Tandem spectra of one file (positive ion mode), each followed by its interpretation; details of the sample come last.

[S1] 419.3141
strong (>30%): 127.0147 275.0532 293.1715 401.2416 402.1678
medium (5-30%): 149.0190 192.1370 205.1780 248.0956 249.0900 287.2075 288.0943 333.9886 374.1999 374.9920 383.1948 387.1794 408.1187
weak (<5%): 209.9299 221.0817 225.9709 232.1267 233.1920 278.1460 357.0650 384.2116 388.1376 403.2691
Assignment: Best ion formula, uncertain: C26H43O4+. This spectrum alone may not be enough to confirm it. Much of the strong signal is not assigned to this ion. tR 235 s.

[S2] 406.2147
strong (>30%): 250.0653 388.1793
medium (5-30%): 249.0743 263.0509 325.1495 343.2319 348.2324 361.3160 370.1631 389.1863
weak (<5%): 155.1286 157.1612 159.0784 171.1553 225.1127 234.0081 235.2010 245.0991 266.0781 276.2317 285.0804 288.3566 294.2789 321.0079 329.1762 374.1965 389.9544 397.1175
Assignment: Formula candidates: C21H32N3O3S+, score 0.27. tR 250 s.

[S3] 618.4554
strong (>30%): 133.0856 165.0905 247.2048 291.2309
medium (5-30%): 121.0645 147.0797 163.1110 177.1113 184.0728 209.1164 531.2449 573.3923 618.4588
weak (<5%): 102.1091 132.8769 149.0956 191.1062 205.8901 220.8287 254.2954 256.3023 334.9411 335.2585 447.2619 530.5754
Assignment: Formula candidates: C33H64NO9+, score 0.66. Under C33H64NO9+: fragment formulas: 335.2585 C21H35O3+, 291.2309 C19H31O2+, 247.2048 C17H27O+, 209.1164 C12H17O3+, 191.1062 C12H15O2+, 165.0905 C10H13O2+, 163.1110 C11H15O+, 149.0956 C10H13O+, 147.0797 C10H11O+, 121.0645 C8H9O+. tR 957 s.

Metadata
Organism: Mus musculus
Instrument: LTQ Orbitrap Velos
Strain: C57BL/6J
Time: 4 days
Extract: MPLEx chloroform/methanol, lipid phase
Method: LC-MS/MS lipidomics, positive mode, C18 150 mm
Treatment: wild-type West Nile virus
Material: brain cortex
Data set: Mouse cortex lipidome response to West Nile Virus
